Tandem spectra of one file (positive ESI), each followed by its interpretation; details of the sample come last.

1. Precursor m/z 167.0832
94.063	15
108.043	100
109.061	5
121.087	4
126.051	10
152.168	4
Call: Formula candidates: C8H11N2O2+ (score 0.45, explains 68%). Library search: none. Eluted at 4.5 min.

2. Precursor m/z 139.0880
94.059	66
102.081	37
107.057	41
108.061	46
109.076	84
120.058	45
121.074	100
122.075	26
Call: Ion formula C7H11N2O+; adduct and structure open. This scan alone may not settle the call. Much of the strong signal is not assigned to this ion. Eluted at 4.6 min.

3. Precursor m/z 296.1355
94.037	3
96.057	3
98.056	4
106.051	2	C3H8NO3+ (C9H10N4O lost)
108.049	5
121.048	14	C4H9O4+ (C8H9N5 lost)
122.072	3
123.067	10	C5H7N4+ (C7H11NO4 lost)
129.067	2	C5H9N2O2+ (C7H9N3O2 lost)
131.059	2	C8H7N2+ (C4H11N3O4 lost)
133.094	2
147.085	2	C4H11N4O2+ (C8H7NO2 lost)
149.073	6
150.073	2
164.091	29
215.162	2
279.220	2
296.134	100	C12H18N5O4+ (precursor)
Call: Likely N6,N6-Dimethyladenosine, CN(C)c1ncnc2c1ncn2C1OC(CO)C(O)C1O or a close isomer (C12H17N5O4, [M+H]+). Estimated probability 0.74. Eluted at 4.6 min.
Possible structures for C12H17N5O4 [M+H]+ (probability): 0.34 N6,N6-Dimethyladenosine, CN(C)c1ncnc2c1ncn2C1OC(CO)C(O)C1O | 0.05 2-[6-(dimethylamino)purin-9-yl]oxane-3,4,5-triol, CN(C)c1ncnc2c1ncn2C1OCC(O)C(O)C1O | 0.04 CN(C)c1ncnc2ncn(C3OC(CO)C(O)C3O)c12 | 0.04 CN(C)c1nncc2c1ncn2C1OC(CO)C(O)C1O | 0.53 other

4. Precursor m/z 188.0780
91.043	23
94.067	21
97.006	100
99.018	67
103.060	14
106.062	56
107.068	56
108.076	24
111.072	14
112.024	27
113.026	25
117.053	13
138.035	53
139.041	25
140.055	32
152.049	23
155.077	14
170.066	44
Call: Mass differences fit H2O to 170.066. Small ions: 117.053 C5H9O3+. Formula: undetermined. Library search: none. Eluted at 4.6 min.

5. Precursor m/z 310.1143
94.044	6
107.055	6
110.017	10
115.039	6	C5H7O3+ (C7H9N5O2 lost)
117.057	6
119.056	11
124.041	6
136.059	100	C4H10NO4+ (C8H6N4O lost)
148.060	27
263.139	8
266.039	6
275.081	8
278.048	6
280.101	9	C11H14N5O4+ (CH2O lost)
291.100	11
293.163	8
294.092	9
310.113	22	C12H16N5O5+ (precursor)
Call: Best ion formula, uncertain: C12H16N5O5+. Estimated probability 0.58. Eluted at 4.8 min.
Possible structures for C12H15N5O5 [M+H]+ (probability): 0.18 CC(=O)OCC1OC(n2cnc3c(N)ncnc32)C(O)C1O | 0.05 CC(=O)OC1C(O)C(CO)OC1n1cnc2c(N)ncnc21 | 0.04 CCOC(=O)C1OC(n2cnc3c(N)ncnc32)C(O)C1O | 0.73 other

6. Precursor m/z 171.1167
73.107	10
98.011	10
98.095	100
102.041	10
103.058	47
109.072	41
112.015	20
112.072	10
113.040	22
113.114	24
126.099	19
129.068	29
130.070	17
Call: Mass differences fit C3H6 to 129.068. Formula: undetermined. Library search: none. Eluted at 4.8 min.

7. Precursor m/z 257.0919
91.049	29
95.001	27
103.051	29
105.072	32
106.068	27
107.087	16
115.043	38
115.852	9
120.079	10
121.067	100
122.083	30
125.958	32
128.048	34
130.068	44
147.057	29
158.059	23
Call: Mass differences fit C5H7NO3 to 128.048. Small ions: 107.087 C8H11+. Formula: undetermined. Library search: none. Eluted at 5.0 min.

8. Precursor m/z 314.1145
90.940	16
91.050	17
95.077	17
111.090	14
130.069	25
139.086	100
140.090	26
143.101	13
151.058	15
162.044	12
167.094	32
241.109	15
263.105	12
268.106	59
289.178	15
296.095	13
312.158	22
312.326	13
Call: Mass differences fit CH2O2 to 268.106. Formula candidates: C16H16N3O4+ (score 0.54, explains 51%). If right, neutral C16H15N3O4, [M+H]+. Assuming C16H16N3O4+: assigned ions: 268.106 C15H14N3O2+, 139.086 C7H11N2O+, 111.090 C6H11N2+, 91.050 C2H7N2O2+. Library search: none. Eluted at 5.1 min.

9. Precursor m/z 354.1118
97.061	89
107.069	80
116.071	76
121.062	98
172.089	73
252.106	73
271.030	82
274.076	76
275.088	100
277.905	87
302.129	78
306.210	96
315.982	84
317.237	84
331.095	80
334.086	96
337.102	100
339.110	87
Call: Small ions: 116.071 C5H10NO2+, 107.069 C4H11O3+. Formula: undetermined. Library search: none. Eluted at 5.1 min.

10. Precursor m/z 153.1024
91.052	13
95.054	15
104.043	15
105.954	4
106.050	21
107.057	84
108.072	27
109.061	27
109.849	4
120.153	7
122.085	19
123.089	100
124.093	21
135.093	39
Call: Best ion formula, uncertain: C8H13N2O+. Much of the strong signal is not assigned to this ion. Eluted at 5.2 min.

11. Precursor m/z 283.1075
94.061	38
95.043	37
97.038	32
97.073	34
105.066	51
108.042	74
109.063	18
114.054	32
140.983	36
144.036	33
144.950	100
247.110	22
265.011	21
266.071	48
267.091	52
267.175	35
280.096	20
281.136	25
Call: Ion formula C14H16N2NaO3+; adduct and structure open. This ion alone may not settle the call. Eluted at 5.3 min.

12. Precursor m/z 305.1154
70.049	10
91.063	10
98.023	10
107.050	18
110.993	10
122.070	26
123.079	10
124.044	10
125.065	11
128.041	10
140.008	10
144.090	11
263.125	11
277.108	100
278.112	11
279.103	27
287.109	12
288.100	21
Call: Formula: undetermined. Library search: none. Eluted at 5.4 min.

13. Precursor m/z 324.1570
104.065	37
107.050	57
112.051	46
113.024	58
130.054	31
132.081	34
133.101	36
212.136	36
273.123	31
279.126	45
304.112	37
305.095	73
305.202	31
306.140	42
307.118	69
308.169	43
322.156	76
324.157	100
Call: Small ions: 113.024 C5H5O3+. Formula: undetermined. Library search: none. Eluted at 5.4 min.

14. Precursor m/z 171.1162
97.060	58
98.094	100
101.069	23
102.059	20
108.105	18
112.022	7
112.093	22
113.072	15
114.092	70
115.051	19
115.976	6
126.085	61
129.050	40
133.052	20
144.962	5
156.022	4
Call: Mass differences fit C4H8 to 115.051. Formula: undetermined. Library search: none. Eluted at 5.4 min.

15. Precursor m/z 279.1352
106.066	4	C7H8N+ (C7H11NO4 lost)
120.079	10	C8H10N+ (C6H9NO4 lost)
131.059	14	C8H7N2+ (C6H12O4 lost)
132.066	25	C5H10NO3+ (C9H9NO lost)
133.070	3
145.072	3
147.092	100	C9H11N2+ (*n1cnc2cc(C)c(C)cc21)
148.096	16
279.134	4	C14H19N2O4+ (precursor)
Call: Likely alpha-ribazole, Cc1cc2ncn(C3OC(CO)C(O)C3O)c2cc1C (C14H18N2O4, [M+H]+). Estimated probability 0.81. Eluted at 5.5 min.
Possible structures for C14H18N2O4 [M+H]+ (probability): 0.81 alpha-ribazole, Cc1cc2ncn(C3OC(CO)C(O)C3O)c2cc1C | 0.19 other

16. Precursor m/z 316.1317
91.049	6	C2H7N2O2+
95.057	3
104.060	5
117.054	5	C5H9O3+ (C11H9N3O lost)
118.063	28
125.071	34	C6H9N2O+ (C10H9NO3 lost)
128.048	64	C9H6N+ (C7H12N2O4 lost)
129.044	4	C8H5N2+ (C8H13NO4 lost)
132.043	5	C8H6NO+ (C8H12N2O3 lost)
139.085	3
140.089	5
146.059	100	C9H8NO+ (C7H10N2O3 lost)
147.060	16
253.094	6	C15H13N2O2+ (CH5NO2 lost)
270.124	8	C15H16N3O2+ (CH2O2 lost)
298.119	44	C16H16N3O3+ (H2O lost)
299.126	15
316.129	18
Call: Best ion formula, uncertain: C16H18N3O4+. Estimated probability 0.60. Eluted at 5.5 min.

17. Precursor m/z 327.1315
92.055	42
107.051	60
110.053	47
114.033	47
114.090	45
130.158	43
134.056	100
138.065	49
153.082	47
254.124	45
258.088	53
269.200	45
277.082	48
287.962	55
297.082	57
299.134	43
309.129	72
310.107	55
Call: Mass differences fit CO to 299.134. Small ions: 130.158 C8H20N+. Formula: undetermined. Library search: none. Eluted at 5.7 min.

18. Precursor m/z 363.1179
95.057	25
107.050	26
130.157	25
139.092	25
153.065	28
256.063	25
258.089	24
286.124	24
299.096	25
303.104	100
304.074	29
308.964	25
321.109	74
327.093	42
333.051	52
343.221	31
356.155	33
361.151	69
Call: Mass differences fit 2 H2O to 327.093, CH2O2 + H2O to 299.096. Small ions: 130.157 C8H20N+. Formula: undetermined. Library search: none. Eluted at 5.7 min.

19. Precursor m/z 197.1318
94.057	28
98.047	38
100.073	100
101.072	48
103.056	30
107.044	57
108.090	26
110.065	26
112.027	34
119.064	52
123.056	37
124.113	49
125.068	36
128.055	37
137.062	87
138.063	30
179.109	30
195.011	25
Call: Small ions: 101.072 C4H9N2O+. Formula: undetermined. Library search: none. Eluted at 5.7 min.

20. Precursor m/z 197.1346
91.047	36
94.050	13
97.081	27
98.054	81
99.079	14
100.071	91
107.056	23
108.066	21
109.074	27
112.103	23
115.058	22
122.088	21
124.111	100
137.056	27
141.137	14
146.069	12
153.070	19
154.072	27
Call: Formula: undetermined. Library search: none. Eluted at 5.7 min.

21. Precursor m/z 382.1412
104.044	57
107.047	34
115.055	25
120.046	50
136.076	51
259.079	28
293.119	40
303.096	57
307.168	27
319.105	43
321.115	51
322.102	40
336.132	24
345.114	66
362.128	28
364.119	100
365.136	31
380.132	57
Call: Mass differences fit CH2O2 to 336.132. Formula: undetermined. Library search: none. Eluted at 5.8 min.

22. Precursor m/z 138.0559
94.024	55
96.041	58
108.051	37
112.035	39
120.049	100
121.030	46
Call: Best ion formula, uncertain: C7H8NO2+. Much of the strong signal is not assigned to this ion. Eluted at 5.9 min.

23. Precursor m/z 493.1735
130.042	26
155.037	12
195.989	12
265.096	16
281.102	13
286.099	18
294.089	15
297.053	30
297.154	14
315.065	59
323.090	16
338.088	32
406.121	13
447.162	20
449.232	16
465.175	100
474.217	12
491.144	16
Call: Mass differences fit CO to 465.175, CH2O2 to 447.162. Formula: undetermined. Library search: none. Eluted at 6.0 min.

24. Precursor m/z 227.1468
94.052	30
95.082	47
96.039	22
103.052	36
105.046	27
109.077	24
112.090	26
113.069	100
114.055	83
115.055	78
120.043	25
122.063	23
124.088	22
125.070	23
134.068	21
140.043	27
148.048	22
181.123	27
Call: Small ions: 140.043 C5H6N3O2+. Formula: undetermined. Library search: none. Eluted at 6.1 min.

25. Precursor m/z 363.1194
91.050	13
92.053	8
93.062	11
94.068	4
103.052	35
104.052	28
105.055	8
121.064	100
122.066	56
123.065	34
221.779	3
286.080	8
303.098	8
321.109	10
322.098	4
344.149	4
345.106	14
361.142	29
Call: Mass differences fit H2O to 345.106. Formula candidates: C17H19N2O7+ (score 0.81, explains 68%). If right, neutral C17H18N2O7, [M+H]+. Assuming C17H19N2O7+: peaks explained: 345.106 C17H17N2O6+, 321.109 C15H17N2O6+, 303.098 C15H15N2O5+, 123.065 C4H11O4+, 121.064 C8H9O+, 103.052 C3H7N2O2+, 91.050 C2H7N2O2+. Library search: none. Eluted at 6.1 min.

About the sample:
Source: Streptomyces
Instrument: micrOTOF-Q II
Preparation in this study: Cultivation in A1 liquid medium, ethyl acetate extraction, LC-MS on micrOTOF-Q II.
Sample: strain: BRB-033; material: bacterial culture extract; method: micrOTOF-Q II; extract: ethyl acetate; medium: A1 liquid medium
Title: Marine Bacteria from Sao / Brazil
Tags: Marine, Bacteria
